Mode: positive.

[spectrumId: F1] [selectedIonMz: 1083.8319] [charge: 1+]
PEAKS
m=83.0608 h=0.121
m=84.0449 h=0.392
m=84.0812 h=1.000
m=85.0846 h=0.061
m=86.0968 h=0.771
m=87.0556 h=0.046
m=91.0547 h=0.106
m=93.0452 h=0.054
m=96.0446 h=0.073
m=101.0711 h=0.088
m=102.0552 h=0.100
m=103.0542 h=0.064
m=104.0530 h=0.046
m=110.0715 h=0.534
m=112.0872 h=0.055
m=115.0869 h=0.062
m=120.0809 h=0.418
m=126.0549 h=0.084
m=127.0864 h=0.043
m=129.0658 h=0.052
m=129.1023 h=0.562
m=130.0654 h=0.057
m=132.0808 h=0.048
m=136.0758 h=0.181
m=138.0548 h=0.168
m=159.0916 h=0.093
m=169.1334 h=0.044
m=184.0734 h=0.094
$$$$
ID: Small ions: 129.1023 C6H13N2O+, 120.0809 C8H10N+, 110.0715 C5H8N3+, 86.0968 C5H12N+, 84.0812 C5H10N+. Observed at 5.9 min.

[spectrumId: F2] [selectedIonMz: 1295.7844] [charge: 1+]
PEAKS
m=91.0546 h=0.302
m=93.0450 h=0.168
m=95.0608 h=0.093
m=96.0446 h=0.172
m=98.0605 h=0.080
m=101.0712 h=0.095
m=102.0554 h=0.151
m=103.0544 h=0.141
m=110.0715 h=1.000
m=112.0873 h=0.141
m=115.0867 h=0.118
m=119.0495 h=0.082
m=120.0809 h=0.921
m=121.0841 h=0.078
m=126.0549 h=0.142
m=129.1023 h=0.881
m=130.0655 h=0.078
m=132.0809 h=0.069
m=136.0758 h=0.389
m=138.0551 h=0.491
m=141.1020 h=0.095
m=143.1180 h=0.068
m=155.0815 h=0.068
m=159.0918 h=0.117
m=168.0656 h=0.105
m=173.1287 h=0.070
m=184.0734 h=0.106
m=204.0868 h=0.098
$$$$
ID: Small ions: 138.0551 C7H8NO2+, 136.0758 C8H10NO+, 129.1023 C6H13N2O+, 120.0809 C8H10N+, 110.0715 C5H8N3+. Observed at 5.9 min.

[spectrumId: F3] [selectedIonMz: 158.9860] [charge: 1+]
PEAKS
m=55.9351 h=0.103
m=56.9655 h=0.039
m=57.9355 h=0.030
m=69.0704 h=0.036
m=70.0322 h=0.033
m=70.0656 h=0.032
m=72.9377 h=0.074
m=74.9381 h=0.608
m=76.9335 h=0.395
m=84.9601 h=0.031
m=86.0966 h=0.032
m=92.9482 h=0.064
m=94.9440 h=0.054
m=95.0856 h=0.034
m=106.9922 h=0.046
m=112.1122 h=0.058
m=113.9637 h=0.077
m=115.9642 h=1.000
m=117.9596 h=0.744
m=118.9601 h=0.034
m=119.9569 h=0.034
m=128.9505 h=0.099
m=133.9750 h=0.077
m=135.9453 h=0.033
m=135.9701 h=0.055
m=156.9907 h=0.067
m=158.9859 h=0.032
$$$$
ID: Likely inorganic or metal-containing ion. Confidence 0.80. Observed at 5.9 min.

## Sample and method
Source: Mus musculus
Instrument: Q Exactive
Preparation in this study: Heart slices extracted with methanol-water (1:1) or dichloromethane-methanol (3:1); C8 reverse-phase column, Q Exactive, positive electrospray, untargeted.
Sample: run type: standard; method: C8 column, positive mode, Q Exactive
Title: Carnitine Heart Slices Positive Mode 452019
